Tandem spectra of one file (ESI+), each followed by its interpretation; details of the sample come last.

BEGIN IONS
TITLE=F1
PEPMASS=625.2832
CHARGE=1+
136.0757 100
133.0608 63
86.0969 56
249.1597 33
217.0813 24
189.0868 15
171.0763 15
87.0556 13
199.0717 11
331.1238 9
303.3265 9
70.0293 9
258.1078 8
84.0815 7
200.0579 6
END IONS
Low-mass fragments fit 136.0757 C8H10NO+, 87.0556 C3H7N2O+, 86.0969 C5H12N+, 84.0815 C5H10N+, 70.0293 C3H4NO+. It comes off at 101 s.

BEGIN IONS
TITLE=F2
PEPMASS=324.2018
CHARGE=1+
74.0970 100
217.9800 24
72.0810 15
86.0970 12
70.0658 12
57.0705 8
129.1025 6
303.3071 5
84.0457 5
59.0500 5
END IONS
Tentative formulas, best first: C14H30NO7+ (score 0.64, explains 55%). Under C14H30NO7+: assigned ions: 59.0500 C3H7O+, 57.0705 C4H9+. It comes off at 93 s.

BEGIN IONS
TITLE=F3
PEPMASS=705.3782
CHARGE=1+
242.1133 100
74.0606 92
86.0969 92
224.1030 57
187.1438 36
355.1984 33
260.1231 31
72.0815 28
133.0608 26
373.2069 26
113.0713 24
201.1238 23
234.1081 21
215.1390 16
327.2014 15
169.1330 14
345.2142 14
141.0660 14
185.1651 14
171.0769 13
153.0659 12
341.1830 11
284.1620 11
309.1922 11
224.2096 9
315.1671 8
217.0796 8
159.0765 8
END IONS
Low-mass fragments fit 171.0769 C7H11N2O3+, 159.0765 C6H11N2O3+, 153.0659 C7H9N2O2+, 141.0660 C6H9N2O2+, 113.0713 C5H9N2O+, 86.0969 C5H12N+, 74.0606 C3H8NO+. It comes off at 107 s.

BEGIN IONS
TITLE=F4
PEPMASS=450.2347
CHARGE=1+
120.0810 100 C8H10N+
191.1178 98 C11H15N2O+
219.1128 87 C12H15N2O2+
143.0815 38 C6H11N2O2+
290.1495 32
115.0868 25 C5H11N2O+
161.0921 15 C6H13N2O3+
245.1283 5 C14H17N2O2+
232.1297 5 C9H18N3O4+
END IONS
Ion C21H32N5O6+, likely [M+H]+ of C21H31N5O6; structure open. It comes off at 146 s.
Candidates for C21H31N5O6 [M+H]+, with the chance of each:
10% CC(N)C(=O)NC(C)C(=O)NC(Cc1ccccc1)C(=O)NC(C)C(=O)NC(C)C(=O)O
6% CC(N)C(=O)NC(C)C(=O)NC(C)C(=O)NC(C)C(=O)NC(Cc1ccccc1)C(=O)O
84% other

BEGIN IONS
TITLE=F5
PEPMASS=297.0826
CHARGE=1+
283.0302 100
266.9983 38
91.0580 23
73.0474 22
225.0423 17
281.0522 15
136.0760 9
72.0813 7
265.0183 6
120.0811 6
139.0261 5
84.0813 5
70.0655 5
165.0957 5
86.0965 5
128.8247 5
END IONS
Probably not a sample metabolite as such: iron adduct ion, FeC10H25O4S+. It comes off at 98 s.

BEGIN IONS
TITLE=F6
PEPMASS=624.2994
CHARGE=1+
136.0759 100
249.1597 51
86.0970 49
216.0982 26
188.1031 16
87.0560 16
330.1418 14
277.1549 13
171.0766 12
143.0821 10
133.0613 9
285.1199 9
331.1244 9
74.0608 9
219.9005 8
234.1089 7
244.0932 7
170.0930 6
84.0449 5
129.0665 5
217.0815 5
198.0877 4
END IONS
Low-mass fragments fit 171.0766 C7H11N2O3+, 170.0930 C7H12N3O2+, 143.0821 C6H11N2O2+, 136.0759 C8H10NO+, 129.0665 C5H9N2O2+, 86.0970 C5H12N+, 84.0449 C4H6NO+. It comes off at 83 s.

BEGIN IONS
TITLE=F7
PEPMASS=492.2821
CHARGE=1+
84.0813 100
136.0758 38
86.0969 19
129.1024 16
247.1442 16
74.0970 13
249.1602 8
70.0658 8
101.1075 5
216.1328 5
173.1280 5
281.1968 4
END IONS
Low-mass fragments fit 136.0758 C8H10NO+, 129.1024 C6H13N2O+, 101.1075 C5H13N2+, 86.0969 C5H12N+, 84.0813 C5H10N+, 74.0970 C4H12N+, 70.0658 C4H8N+. It comes off at 90 s.

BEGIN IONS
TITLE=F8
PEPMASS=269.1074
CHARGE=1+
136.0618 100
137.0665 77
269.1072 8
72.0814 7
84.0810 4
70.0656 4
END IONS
Ion formula C10H14N5O4+; adduct and structure open. What was isolated is the M+1 isotope of that ion. It comes off at 80 s.

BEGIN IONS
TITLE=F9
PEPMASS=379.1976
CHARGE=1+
120.0810 100 C8H10N+
191.1178 66 C11H15N2O+
219.1130 23 C12H15N2O2+
161.0924 18 C6H13N2O3+
219.2224 5
END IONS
Ion C18H27N4O5+, likely [M+H]+ of C18H26N4O5; structure open. It comes off at 139 s.
Candidates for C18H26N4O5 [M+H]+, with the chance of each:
7% CC(N)C(=O)NC(Cc1ccccc1)C(=O)NC(C)C(=O)NC(C)C(=O)O (in silico)
6% CC(NC(=O)C(C)NC(=O)C(C)NC(=O)C(N)Cc1ccccc1)C(=O)O (in silico)
87% other

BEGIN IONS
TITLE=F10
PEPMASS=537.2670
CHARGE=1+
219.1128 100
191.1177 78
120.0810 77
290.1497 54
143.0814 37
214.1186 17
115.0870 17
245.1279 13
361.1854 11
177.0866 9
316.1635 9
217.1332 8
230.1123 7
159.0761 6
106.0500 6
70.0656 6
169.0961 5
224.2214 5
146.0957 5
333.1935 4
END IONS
Low-mass fragments fit 143.0814 C6H11N2O2+, 120.0810 C8H10N+, 115.0870 C5H11N2O+, 106.0500 C3H8NO3+, 70.0656 C4H8N+. It comes off at 111 s.

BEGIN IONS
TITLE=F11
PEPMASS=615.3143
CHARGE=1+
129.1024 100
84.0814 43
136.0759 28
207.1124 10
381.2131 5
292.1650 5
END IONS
Low-mass fragments fit 136.0759 C8H10NO+, 129.1024 C6H13N2O+, 84.0814 C5H10N+. It comes off at 119 s.

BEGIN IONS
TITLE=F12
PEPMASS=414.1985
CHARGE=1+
282.1559 100
177.1134 46
70.0657 10 C4H8N+
195.1249 9 C9H15N4O+
111.0668 7 C4H7N4+
240.1451 6
END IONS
Best ion formula, uncertain: C17H28N5O7+. The call may need more than this one scan. It comes off at 105 s.

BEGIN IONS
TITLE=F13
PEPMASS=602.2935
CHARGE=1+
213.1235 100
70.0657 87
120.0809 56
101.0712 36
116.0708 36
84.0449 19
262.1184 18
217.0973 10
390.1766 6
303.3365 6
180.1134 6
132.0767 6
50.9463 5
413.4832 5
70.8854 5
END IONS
Low-mass fragments fit 120.0809 C8H10N+, 116.0708 C5H10NO2+, 101.0712 C4H9N2O+, 84.0449 C4H6NO+, 70.0657 C4H8N+. It comes off at 139 s.

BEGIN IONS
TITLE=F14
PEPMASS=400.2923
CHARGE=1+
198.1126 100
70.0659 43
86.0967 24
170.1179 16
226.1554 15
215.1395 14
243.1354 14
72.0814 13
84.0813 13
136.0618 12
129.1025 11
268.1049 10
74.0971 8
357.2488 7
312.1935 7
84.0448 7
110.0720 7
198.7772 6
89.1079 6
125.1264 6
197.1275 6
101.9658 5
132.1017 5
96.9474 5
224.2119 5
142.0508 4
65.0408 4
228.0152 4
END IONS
Low-mass fragments fit 170.1179 C9H16NO2+, 136.0618 C5H6N5+, 129.1025 C6H13N2O+, 110.0720 C5H8N3+, 89.1079 C4H13N2+, 86.0967 C5H12N+, 84.0813 C5H10N+, 84.0448 C4H6NO+, 72.0814 C4H10N+. It comes off at 74 s.

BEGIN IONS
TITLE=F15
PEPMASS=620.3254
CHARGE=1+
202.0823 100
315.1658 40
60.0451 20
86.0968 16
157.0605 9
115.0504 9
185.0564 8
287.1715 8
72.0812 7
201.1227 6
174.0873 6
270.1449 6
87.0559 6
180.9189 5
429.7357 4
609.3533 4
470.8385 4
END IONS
Low-mass fragments fit 174.0873 C6H12N3O3+, 115.0504 C4H7N2O2+, 87.0559 C3H7N2O+, 86.0968 C5H12N+, 72.0812 C4H10N+. It comes off at 120 s.

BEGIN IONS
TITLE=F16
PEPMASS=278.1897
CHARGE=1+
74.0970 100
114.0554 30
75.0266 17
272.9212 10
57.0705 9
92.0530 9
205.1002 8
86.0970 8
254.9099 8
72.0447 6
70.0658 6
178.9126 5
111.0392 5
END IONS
Low-mass fragments fit 86.0970 C5H12N+, 74.0970 C4H12N+, 72.0447 C3H6NO+, 70.0658 C4H8N+, 57.0705 C4H9+. It comes off at 127 s.

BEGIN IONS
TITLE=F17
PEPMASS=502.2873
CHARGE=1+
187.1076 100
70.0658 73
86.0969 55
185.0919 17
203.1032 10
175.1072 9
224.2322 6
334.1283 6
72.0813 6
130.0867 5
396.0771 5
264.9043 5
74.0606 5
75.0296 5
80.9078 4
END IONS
Low-mass fragments fit 130.0867 C6H12NO2+, 86.0969 C5H12N+, 72.0813 C4H10N+, 70.0658 C4H8N+. It comes off at 141 s.

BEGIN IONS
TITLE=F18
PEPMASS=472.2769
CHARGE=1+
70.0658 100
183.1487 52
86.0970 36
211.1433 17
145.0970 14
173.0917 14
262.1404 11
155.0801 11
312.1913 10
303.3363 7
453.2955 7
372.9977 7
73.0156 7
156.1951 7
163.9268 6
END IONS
Low-mass fragments fit 86.0970 C5H12N+, 70.0658 C4H8N+. It comes off at 98 s.

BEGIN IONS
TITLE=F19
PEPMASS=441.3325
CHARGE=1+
102.0919 100 C5H12NO+
441.3346 23 C24H45N2O5+ precursor
218.0379 19
58.0658 14 C3H8N+
123.1173 10 C9H15+
140.1432 9 C9H18N+
84.0812 9 C5H10N+
70.0657 9 C4H8N+
72.0813 9 C4H10N+
303.3348 5
84.0448 4 C4H6NO+
86.0971 4 C5H12N+
END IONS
Ion C24H45N2O5+, likely [M+H]+ of C24H44N2O5; structure open. It comes off at 104 s.

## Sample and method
Organism or sample type: Mastigocladus laminosus SAG 4.840
Instrument: Q Exactive HF
Material: culture supernatant
Setting: shaking flask culture
Extract: solid phase extraction
Study: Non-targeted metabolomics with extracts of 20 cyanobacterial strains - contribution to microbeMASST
Keywords: Cyanobacteria, Non-targeted metabolomics
